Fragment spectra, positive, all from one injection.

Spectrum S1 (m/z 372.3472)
- 57.0706=6 C4H9+
- 70.0657=28 C4H8N+
- 71.0861=5 C5H11+
- 88.0761=100 C4H10NO+
- 95.0855=3
- 106.0866=26 C4H12NO2+
- 136.1120=3
- 137.1154=3
- 182.1169=3
- 183.1210=3
- 200.1279=3
- 201.1311=4
- 311.2938=32 C20H39O2+ loss of C2H7NO
- 372.3465=73 C22H46NO3+ precursor
-> Likely formula C22H45NO3 ([M+H]+, ion C22H46NO3+). Class: Fatty Acyls. Estimated probability 0.89. tR 7.4 min.
Structure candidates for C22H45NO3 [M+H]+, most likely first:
  N,N-bis(2-hydroxyethyl)octadecanamide, CCCCCCCCCCCCCCCCCC(=O)N(CCO)CCO (0.30)
  2-(2-hydroxyethylamino)ethyl octadecanoate, CCCCCCCCCCCCCCCCCC(=O)OCCNCCO (0.07)
  not listed (0.63)

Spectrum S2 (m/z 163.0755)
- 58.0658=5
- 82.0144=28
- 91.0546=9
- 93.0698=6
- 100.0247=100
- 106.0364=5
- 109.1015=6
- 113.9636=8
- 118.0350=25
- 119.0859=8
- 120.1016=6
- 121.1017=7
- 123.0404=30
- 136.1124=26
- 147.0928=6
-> Ion formula probably C10H11O2+. The call may need more than this one scan. Some main peaks are unassigned, so the spectrum may be mixed. tR 7.4 min.

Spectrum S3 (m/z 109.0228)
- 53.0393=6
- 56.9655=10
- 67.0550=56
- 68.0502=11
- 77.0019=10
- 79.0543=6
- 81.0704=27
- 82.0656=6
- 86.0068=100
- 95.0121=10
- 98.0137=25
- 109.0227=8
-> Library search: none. No confident formula. tR 7.4 min.

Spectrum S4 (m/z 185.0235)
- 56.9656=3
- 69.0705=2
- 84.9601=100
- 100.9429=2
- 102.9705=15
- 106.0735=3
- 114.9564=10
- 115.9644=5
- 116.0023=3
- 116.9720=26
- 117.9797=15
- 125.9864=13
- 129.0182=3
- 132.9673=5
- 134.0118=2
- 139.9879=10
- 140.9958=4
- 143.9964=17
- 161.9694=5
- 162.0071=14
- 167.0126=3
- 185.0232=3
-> Likely inorganic or metal-containing ion. Estimated probability 0.80. tR 7.4 min.

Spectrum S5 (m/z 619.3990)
- 81.0704=17 C6H9+
- 91.0546=14 C7H7+
- 93.0702=14 C7H9+
- 95.0859=32 C7H11+
- 105.0701=12 C8H9+
- 107.0857=23 C8H11+
- 119.0493=28 C8H7O+
- 119.0857=28 C9H11+
- 121.1013=16 C9H13+
- 123.1168=11 C9H15+
- 133.1013=19 C10H13+
- 145.1009=16 C11H13+
- 147.0440=100 C9H7O2+
- 165.0543=29 C9H9O3+
- 175.1479=14 C13H19+
- 177.1641=14 C13H21+
- 189.1636=22 C14H21+
- 201.1637=15 C15H21+
- 203.1790=33 C15H23+
- 215.1785=20
- 409.3449=12
- 437.3405=39 C30H45O2+
-> Tentatively 3-O-cis-Coumaroylmaslinic acid, CC1(C)CCC2(C(=O)O)CCC3(C)C(=CCC4C5(C)CC(O)C(OC(=O)C=Cc6ccc(O)cc6)C(C)(C)C5CCC43C)C2C1 or a related isomer (C39H54O6, [M+H]+). Class: Prenol lipids. Estimated probability 0.51. tR 7.5 min.
Structure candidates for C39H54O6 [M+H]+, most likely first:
  3-O-cis-Coumaroylmaslinic acid, CC1(C)CCC2(C(=O)O)CCC3(C)C(=CCC4C5(C)CC(O)C(OC(=O)C=Cc6ccc(O)cc6)C(C)(C)C5CCC43C)C2C1 (0.12)
  CC1CCC2(C(=O)O)CCC3(C)C(=CCC4C5(C)CC(O)C(OC(=O)C=Cc6ccc(O)cc6)C(C)(C)C5CCC43C)C2C1C (0.07)
  coumaroylhederagenin, CC1(C)CCC2(C(=O)O)CCC3(C)C(=CCC4C5(C)CCC(O)C(C)(COC(=O)C=Cc6ccc(O)cc6)C5CCC43C)C2C1 (0.03)
  not listed (0.78)

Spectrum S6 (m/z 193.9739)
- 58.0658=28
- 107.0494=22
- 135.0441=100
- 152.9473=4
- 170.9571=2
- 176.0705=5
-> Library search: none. No confident formula. tR 7.5 min.

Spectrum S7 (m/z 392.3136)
- 69.0705=4
- 81.0190=100
- 94.0267=49 C3H5NNaO+
- 108.0423=11 C4H7NNaO+
- 122.0578=4 C5H9NNaO+
- 136.0733=11 C6H11NNaO+
- 142.1590=7 C9H20N+
- 149.0231=21
- 150.0265=9
- 150.0889=10 C7H13NNaO+
- 154.1589=12 C10H20N+
- 164.1044=12 C8H15NNaO+
- 178.1202=12 C9H17NNaO+
- 192.1357=10 C10H19NNaO+
- 220.1674=10 C12H23NNaO+
- 221.1753=32
- 236.1613=24
- 250.1777=22 C13H25NNaO2+
- 262.1768=33
- 290.2079=8
- 374.3012=25
- 392.3138=69 C22H43NNaO3+ precursor
-> Likely formula C22H43NO3 ([M+Na]+, ion C22H43NNaO3+). This ion alone may not settle the call. Estimated probability 0.73. tR 7.5 min.

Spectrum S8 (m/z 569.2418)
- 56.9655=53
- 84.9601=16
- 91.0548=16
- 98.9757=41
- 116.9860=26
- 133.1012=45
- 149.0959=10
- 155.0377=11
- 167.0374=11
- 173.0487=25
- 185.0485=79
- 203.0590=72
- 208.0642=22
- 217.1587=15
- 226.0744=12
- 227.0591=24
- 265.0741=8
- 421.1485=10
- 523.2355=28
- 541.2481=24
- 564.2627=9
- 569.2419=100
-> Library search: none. No confident formula. Losses from the precursor: CO to 541.2481, CH2O2 to 523.2355. Low-mass fragments fit 133.1012 C10H13+, 91.0548 C7H7+. tR 7.5 min.

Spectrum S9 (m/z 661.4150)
- 100.1123=4 C6H14N+
- 150.0525=15 C6H9NNaO2+
- 154.0842=4 C6H13NNaO2+
- 168.0991=2
- 222.1097=28
- 240.1193=2 C7H18N3O6+
- 263.1357=5 C9H19N4O5+
- 277.1521=7
- 335.1932=8 C13H27N4O6+
- 363.1886=8
- 367.2214=1 C17H32N2NaO5+
- 377.2047=19
- 379.1825=1
- 430.2650=5
- 435.2475=4
- 449.2619=6
- 462.2563=7 C22H37N3NaO6+
- 476.2726=27 C23H39N3NaO6+
- 548.3307=2 C27H47N3NaO7+
- 589.3602=7
- 593.0870=1
- 661.4141=100 C33H58N4NaO8+ precursor
-> Likely formula C33H58N4O8 ([M+Na]+, ion C33H58N4NaO8+). Class: Peptidomimetics. Estimated probability 0.87. tR 7.6 min.
Structure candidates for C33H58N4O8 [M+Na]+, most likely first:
  Sporidesmolide-I, CC(C)CC1N=C(O)C(C(C)C)N=C(O)C(C(C)C)OC(=O)C(CC(C)C)N(C)C(=O)C(C(C)C)N=C(O)C(C(C)C)OC1=O (0.16)
  CC(C)CC1NC(=O)C(C(C)C)NC(=O)CC(C)COC(=O)C(CC(C)C)N(C)C(=O)C(C(C)C)NC(=O)C(C(C)C)OC1=O (0.14)
  not listed (0.70)

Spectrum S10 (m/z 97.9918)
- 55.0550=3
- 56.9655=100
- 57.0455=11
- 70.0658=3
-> Likely inorganic or metal-containing ion. This scan alone may not settle the call. Estimated probability 0.78. tR 7.6 min.

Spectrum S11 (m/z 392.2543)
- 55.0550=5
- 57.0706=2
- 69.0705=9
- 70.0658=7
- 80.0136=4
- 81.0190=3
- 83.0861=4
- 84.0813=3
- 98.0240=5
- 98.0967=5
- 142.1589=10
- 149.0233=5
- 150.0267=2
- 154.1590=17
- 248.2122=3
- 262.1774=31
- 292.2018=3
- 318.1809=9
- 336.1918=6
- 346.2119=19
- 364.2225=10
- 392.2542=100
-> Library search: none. Tentative formulas, best first: C21H34N3O4+, score 0.73. The first would be C21H33N3O4 as [M+H]+. Assuming C21H34N3O4+: fragment formulas: 364.2225 C19H30N3O4+, 346.2119 C19H28N3O3+, 336.1918 C17H26N3O4+, 318.1809 C17H24N3O3+, 292.2018 C16H26N3O2+, 262.1774 C11H24N3O4+, 248.2122 C15H26N3+, 154.1590 C10H20N+, 149.0233 C8H5O3+, 142.1589 C9H20N+, 98.0967 C6H12N+, 98.0240 C4H4NO2+, 84.0813 C5H10N+, 83.0861 C6H11+, 81.0190 CH5O4+, 80.0136 C4H2NO+, 70.0658 C4H8N+, 69.0705 C5H9+, 57.0706 C4H9+, 55.0550 C4H7+. Losses from the precursor: C2H4 to 364.2225, C2H6O to 346.2119, C4H8 to 336.1918. tR 7.6 min.

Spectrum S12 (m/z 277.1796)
- 56.9655=21
- 57.0706=97 C4H9+
- 67.0547=6 C5H7+
- 95.0858=12 C7H11+
- 103.0539=6 C8H7+
- 105.8715=7
- 131.9890=6
- 140.0392=7
- 147.0440=54 C9H7O2+
- 165.0548=44 C9H9O3+
- 179.1067=34 C11H15O2+ loss of C6H10O
- 203.1067=8 C13H15O2+ loss of C4H10O
- 221.1166=43
- 235.1691=75 C15H23O2+ loss of C2H2O
- 277.1793=100 C17H25O3+ precursor
-> [M+H]+ of C17H24O3; best candidate, uncertain: 3,5-Di-tert-butyl-4-hydroxycinnamic acid, (E)-, CC(C)(C)c1cc(C=CC(=O)O)cc(C(C)(C)C)c1O. Estimated probability 0.59. tR 7.6 min.
Structure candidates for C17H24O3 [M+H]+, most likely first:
  3,5-Di-tert-butyl-4-hydroxycinnamic acid, (E)-, CC(C)(C)c1cc(C=CC(=O)O)cc(C(C)(C)C)c1O (0.59)
  not listed (0.41)

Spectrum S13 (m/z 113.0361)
- 58.0660=2
- 59.0611=2
- 67.0548=2
- 68.0503=1
- 69.0341=33
- 70.0293=42 C3H4NO+ loss of HNCO
- 78.0168=1
- 86.0605=10
- 90.0012=5
- 92.9477=1
- 95.0244=2 C4H3N2O+ loss of H2O
- 95.0494=2
- 95.0606=3
- 96.0083=29 C4H2NO2+ loss of NH3
- 99.0061=2
- 113.0348=100 C4H5N2O2+ precursor
-> [M+H]+ of C4H4N2O2; best candidate, uncertain: Uracil, O=c1cc[nH]c(=O)[nH]1. Estimated probability 0.52. tR 7.6 min.
Structure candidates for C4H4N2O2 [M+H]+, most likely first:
  Uracil, O=c1cc[nH]c(=O)[nH]1 (0.52)
  not listed (0.48)

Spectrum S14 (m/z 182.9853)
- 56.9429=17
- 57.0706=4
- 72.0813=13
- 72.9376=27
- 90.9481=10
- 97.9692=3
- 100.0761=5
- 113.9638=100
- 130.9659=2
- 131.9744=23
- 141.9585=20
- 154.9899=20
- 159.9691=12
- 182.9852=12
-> Likely inorganic or metal-containing ion. Estimated probability 0.80. tR 7.7 min.

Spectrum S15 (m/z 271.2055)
- 56.9655=2
- 67.0550=4 C5H7+
- 69.0706=1
- 73.0474=2
- 81.0703=4 C6H9+
- 91.0584=2
- 109.1013=12 C8H13+
- 129.0698=4 C10H9+
- 131.0860=6 C10H11+
- 147.0804=43 C10H11O+
- 155.0853=21 C12H11+
- 169.1011=6 C13H13+
- 171.1171=5 C13H15+
- 183.1171=4 C14H15+ loss of C5H12O
- 189.1275=10 C13H17O+ loss of C6H10
- 197.1325=10 C15H17+ loss of C4H10O
- 211.1477=9 C16H19+ loss of C3H8O
- 229.1583=11 C16H21O+ loss of C3H6
- 251.0418=32
- 252.0329=5
- 253.1958=4 C19H25+ loss of H2O
- 271.2057=100 C19H27O+ precursor
-> Likely formula C19H26O ([M+H]+, ion C19H27O+). Estimated probability 0.81. tR 7.7 min.
Structure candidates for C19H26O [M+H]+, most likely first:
  CC(C)c1ccc2c(c1)C(=O)CC1C(C)CCCC21C (in silico) (0.18)
  1,1,4a-trimethyl-7-propan-2-yl-3,4-dihydro-2H-fluoren-9-ol, CC(C)c1ccc2c(c1)C(O)=C1C(C)(C)CCCC12C (0.05)
  not listed (0.77)

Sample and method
Mass spectrometer: Q Exactive Plus
This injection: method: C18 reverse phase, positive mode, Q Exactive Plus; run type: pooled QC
Dataset: Universtiy of Oklahoma USA soils 2019
